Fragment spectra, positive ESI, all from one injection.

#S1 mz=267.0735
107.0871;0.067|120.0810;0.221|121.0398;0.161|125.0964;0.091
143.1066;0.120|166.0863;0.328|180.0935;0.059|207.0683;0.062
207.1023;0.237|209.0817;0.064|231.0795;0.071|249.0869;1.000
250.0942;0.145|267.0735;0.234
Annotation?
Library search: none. No confident formula. By mass alone: 120.0810 C8H10N+. It comes off at 62 s.

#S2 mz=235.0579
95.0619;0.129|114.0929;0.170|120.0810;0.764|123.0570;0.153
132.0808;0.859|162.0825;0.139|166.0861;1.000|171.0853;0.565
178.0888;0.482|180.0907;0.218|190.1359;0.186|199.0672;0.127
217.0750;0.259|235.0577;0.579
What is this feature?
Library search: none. No confident formula. It comes off at 62 s.

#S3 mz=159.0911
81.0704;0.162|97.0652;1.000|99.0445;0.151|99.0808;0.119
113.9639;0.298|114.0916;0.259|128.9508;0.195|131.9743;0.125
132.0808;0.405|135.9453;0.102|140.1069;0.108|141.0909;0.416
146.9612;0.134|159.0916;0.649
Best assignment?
Best ion formula, uncertain: C10H11N2+. This scan alone may not settle the call. Much of the strong signal is not assigned to this ion. It comes off at 62 s.

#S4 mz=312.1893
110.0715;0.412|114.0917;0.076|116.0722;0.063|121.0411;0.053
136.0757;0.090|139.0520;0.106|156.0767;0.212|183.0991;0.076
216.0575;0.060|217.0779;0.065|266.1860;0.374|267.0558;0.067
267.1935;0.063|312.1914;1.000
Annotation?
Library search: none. No confident formula. By mass alone: 114.0917 C6H12NO+, 110.0715 C5H8N3+. It comes off at 63 s.

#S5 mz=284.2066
89.0602;0.572 C4H9O2+|133.0860;0.511 C6H13O3+|134.0891;0.039|151.0963;0.045 C6H15O4+
177.1122;0.093|195.1226;0.043 C8H19O5+ (C4H11NO lost)|239.1487;1.000 C10H23O6+ (C2H7N lost)|240.1522;0.149
Identity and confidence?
[M+NH4]+ of C12H26O6; best candidate, uncertain: 3,6,9,12,15-Pentaoxaheptadecan-1-ol, CCOCCOCCOCCOCCOCCO. Class: Organooxygen compounds. It comes off at 63 s.
Structure candidates for C12H26O6 [M+NH4]+, most likely first: 3,6,9,12,15-Pentaoxaheptadecan-1-ol, CCOCCOCCOCCOCCOCCO (55%); something else (45%)

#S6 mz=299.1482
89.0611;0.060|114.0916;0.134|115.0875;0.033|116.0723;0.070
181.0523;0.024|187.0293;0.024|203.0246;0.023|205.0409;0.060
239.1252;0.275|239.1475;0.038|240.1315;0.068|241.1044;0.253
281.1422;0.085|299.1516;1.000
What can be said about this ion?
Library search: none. No confident formula. By mass alone: 115.0875 C5H11N2O+, 114.0916 C6H12NO+. It comes off at 63 s.

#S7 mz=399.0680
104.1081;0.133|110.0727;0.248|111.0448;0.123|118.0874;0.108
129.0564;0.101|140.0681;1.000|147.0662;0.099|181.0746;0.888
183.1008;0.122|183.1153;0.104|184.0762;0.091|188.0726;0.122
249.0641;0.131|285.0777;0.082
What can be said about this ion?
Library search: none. No confident formula. By mass alone: 111.0448 C6H7O2+. It comes off at 63 s.

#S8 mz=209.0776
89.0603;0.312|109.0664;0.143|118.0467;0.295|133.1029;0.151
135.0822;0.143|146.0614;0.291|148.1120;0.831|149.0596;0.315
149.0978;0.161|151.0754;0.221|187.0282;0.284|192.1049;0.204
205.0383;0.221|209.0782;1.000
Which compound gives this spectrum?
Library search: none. No confident formula. By mass alone: 89.0603 C4H9O2+. It comes off at 64 s.

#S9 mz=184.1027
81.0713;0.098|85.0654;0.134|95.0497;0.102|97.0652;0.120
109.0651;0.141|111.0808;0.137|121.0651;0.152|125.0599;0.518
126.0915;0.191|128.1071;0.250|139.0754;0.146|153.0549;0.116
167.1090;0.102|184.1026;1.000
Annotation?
Best ion formula, uncertain: C6H11N6O+. What was isolated is the M+1 isotope of that ion. It comes off at 64 s.

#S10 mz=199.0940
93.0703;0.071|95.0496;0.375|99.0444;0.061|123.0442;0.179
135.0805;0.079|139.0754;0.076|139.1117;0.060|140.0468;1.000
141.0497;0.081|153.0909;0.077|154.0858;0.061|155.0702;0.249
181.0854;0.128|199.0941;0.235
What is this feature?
The ion is C8H16NaO4+. This ion alone may not settle the call. It comes off at 66 s.

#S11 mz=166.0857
84.9602;0.230|85.0653;0.066 C5H9O+ (C4H3NO lost)|93.0703;0.070 C7H9+ (C2H3NO2 lost)|102.9706;0.053
107.0858;0.112 C8H11+ (CHNO2 lost)|109.0651;0.137 C7H9O+ (C2H3NO lost)|120.0810;1.000 C8H10N+ (CH2O2 lost)|121.0650;0.065 C8H9O+ (CH3NO lost)
121.0843;0.101|123.0806;0.060|125.0598;0.125 C7H9O2+ (C2H3N lost)|149.0597;0.136 C9H9O2+ (NH3 lost)
149.0960;0.053|166.0858;0.075 C9H12NO2+ (precursor)
What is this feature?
Likely formula C9H11NO2 ([M+H]+, ion C9H12NO2+). It comes off at 66 s.

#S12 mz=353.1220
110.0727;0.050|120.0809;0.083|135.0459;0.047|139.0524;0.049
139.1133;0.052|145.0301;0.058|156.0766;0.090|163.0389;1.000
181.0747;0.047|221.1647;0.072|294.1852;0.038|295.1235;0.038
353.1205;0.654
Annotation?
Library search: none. No confident formula. By mass alone: 156.0766 C6H10N3O2+, 120.0809 C8H10N+. It comes off at 66 s.

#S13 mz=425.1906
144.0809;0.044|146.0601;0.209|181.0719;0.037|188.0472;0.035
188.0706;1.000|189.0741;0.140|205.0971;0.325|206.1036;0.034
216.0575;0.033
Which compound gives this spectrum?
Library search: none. No confident formula. It comes off at 66 s.

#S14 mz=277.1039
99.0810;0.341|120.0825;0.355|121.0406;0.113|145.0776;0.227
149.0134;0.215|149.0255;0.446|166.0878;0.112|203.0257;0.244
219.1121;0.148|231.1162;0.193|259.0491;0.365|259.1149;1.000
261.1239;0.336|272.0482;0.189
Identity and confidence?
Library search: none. No confident formula. By mass alone: 99.0810 C6H11O+. It comes off at 67 s.

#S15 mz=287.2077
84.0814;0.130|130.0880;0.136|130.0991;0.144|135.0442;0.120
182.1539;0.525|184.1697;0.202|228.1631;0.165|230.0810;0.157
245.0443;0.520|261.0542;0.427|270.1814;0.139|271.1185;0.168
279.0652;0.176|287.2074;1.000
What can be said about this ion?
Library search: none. No confident formula. Neutral losses: NH3 to 270.1814. By mass alone: 84.0814 C5H10N+. It comes off at 67 s.

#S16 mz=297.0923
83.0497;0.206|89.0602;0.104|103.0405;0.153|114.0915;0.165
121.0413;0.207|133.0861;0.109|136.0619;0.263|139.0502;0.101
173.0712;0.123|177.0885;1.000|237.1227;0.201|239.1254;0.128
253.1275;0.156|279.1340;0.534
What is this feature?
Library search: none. No confident formula. By mass alone: 139.0502 C6H7N2O2+, 114.0915 C6H12NO+, 89.0602 C4H9O2+, 83.0497 C5H7O+. It comes off at 68 s.

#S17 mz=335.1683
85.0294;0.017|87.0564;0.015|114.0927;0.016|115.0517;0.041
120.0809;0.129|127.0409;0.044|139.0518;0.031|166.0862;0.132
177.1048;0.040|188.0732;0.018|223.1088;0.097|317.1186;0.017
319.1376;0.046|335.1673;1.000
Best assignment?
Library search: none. No confident formula. By mass alone: 120.0809 C8H10N+, 85.0294 C4H5O2+. It comes off at 68 s.

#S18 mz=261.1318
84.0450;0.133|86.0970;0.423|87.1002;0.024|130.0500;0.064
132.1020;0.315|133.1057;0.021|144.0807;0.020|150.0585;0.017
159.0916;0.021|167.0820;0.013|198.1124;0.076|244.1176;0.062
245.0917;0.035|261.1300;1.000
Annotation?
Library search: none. No confident formula. By mass alone: 86.0970 C5H12N+, 84.0450 C4H6NO+. It comes off at 69 s.

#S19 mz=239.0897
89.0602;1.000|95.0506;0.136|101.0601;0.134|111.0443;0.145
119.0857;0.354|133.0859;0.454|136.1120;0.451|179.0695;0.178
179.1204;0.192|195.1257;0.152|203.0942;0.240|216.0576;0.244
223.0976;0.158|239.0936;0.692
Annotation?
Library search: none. No confident formula. Neutral losses: C2H4O2 to 179.0695. By mass alone: 119.0857 C9H11+, 111.0443 C6H7O2+, 101.0601 C5H9O2+, 89.0602 C4H9O2+. It comes off at 70 s.

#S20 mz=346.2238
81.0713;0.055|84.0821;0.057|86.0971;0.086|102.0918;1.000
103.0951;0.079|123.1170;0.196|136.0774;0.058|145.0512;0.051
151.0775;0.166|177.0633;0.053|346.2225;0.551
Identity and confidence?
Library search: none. Ranked ion formulas (unconfirmed): C17H32NO6+, score 0.11. By mass alone: 145.0512 C7H5N4+, 123.1170 C9H15+, 102.0918 C5H12NO+, 86.0971 C5H12N+. It comes off at 70 s.

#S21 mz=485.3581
84.0820;0.070|102.0917;0.966 C5H12NO+|123.1185;0.118|128.1081;0.065 C7H14NO+
140.0681;0.128|162.0776;0.030|184.1724;0.336|302.2016;0.158
385.2757;0.038|485.3581;1.000 C26H49N2O6+ (precursor)
Annotation?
Best ion formula, uncertain: C26H49N2O6+. This scan alone may not settle the call. It comes off at 72 s.
Structure candidates for C26H48N2O6 [M+H]+, most likely first: CC1(C)CC(OC(=O)CCC(=O)OC2CC(C)(C)N(CCO)C(C)(C)C2)CC(C)(C)N1CCO (28%); CCON1C(C)(C)CC(OC(=O)CCC(=O)OC2CC(C)(C)N(OCC)C(C)(C)C2)CC1(C)C (3%); CC(O)N1C(C)(C)CC(OC(=O)CCC(=O)OC2CC(C)(C)N(C(C)O)C(C)(C)C2)CC1(C)C (3%); something else (66%)

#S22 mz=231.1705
86.0969;0.964 C5H12N+|87.1003;0.098|95.0505;0.066|97.0662;0.065
107.0869;0.121|111.0819;0.132|114.0929;0.075|116.0710;0.136 C5H10NO2+
117.0755;0.086|125.0978;0.152|132.1020;1.000 C6H14NO2+ (C5H9NO lost)|185.1648;0.293 C10H21N2O+ (CH2O2 lost)
186.1126;0.172 C9H16NO3+ (C2H7N lost)|231.1699;0.935 C11H23N2O3+ (precursor)
Best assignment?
Likely formula C11H22N2O3 ([M+H]+, ion C11H23N2O3+). Class: Carboxylic acids and derivatives. This scan alone may not settle the call. It comes off at 72 s.

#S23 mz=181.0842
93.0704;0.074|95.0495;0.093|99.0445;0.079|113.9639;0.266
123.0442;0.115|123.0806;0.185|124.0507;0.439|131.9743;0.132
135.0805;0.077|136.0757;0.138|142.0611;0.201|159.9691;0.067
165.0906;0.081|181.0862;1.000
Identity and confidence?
Likely formula C10H12O3 ([M+H]+, ion C10H13O3+). It comes off at 73 s.

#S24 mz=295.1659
83.0497;0.080 C5H7O+|84.0450;0.081 C4H6NO+|86.0970;1.000 C5H12N+|87.1002;0.073
120.0809;0.342 C8H10N+|121.0396;0.083 C6H5N2O+|136.0756;0.089 C8H10NO+|140.1432;0.089 C9H18N+
166.0861;0.234 C9H12NO2+|177.0885;0.233|182.0811;0.101 C9H12NO3+|235.1055;0.196
277.1182;0.118|279.1339;0.294 C14H19N2O4+ (CH4 lost)
Which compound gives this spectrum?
[M+H]+ of C15H22N2O4; a weak lead is H-Leu-Tyr-OH, CC(C)CC(N)C(=O)NC(Cc1ccc(O)cc1)C(=O)O or something close to it. Class: Carboxylic acids and derivatives. It comes off at 73 s.
Structure candidates for C15H22N2O4 [M+H]+, most likely first: H-Leu-Tyr-OH, CC(C)CC(N)C(=O)NC(Cc1ccc(O)cc1)C(=O)O (51%); Ile-Tyr, CCC(C)C(N)C(=O)NC(Cc1ccc(O)cc1)C(=O)O (11%); something else (38%)

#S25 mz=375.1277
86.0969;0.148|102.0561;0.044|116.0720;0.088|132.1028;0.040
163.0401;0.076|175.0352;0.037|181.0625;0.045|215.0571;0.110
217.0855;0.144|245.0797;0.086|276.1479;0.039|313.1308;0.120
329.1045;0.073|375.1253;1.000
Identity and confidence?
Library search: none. No confident formula. By mass alone: 132.1028 C6H14NO2+, 86.0969 C5H12N+. It comes off at 74 s.

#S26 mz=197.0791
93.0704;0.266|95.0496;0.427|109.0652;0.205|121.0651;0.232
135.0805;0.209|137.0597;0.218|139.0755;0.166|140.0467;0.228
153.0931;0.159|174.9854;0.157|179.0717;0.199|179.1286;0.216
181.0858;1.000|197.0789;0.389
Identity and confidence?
Best ion formula, uncertain: C8H14NaO4+. The call may need more than this one scan. It comes off at 77 s.

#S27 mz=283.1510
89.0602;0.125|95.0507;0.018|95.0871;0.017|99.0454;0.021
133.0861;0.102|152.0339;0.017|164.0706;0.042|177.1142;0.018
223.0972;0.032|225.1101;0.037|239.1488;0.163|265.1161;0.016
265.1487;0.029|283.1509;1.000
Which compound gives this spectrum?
Best ion formula, uncertain: C13H24NaO5+. This scan alone may not settle the call. It comes off at 77 s.

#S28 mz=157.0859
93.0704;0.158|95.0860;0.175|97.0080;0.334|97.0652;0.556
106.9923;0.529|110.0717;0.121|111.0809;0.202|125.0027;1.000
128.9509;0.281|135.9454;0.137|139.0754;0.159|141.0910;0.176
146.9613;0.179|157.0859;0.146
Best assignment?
Likely formula C8H12O3 ([M+H]+, ion C8H13O3+). Much of the strong signal is not assigned to this ion. It comes off at 78 s.

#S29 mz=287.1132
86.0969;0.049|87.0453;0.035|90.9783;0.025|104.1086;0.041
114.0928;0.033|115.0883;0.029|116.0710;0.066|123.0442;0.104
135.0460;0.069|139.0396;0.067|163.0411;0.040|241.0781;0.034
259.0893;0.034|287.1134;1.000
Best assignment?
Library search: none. No confident formula. By mass alone: 139.0396 C7H7O3+, 123.0442 C7H7O2+, 116.0710 C5H10NO2+, 86.0969 C5H12N+. It comes off at 80 s.

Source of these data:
Sample origin: Homo sapiens
Instrument: Q Exactive
Preparation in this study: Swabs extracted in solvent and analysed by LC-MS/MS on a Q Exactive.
Material: skin swab
Title: MS Group 3 through 3
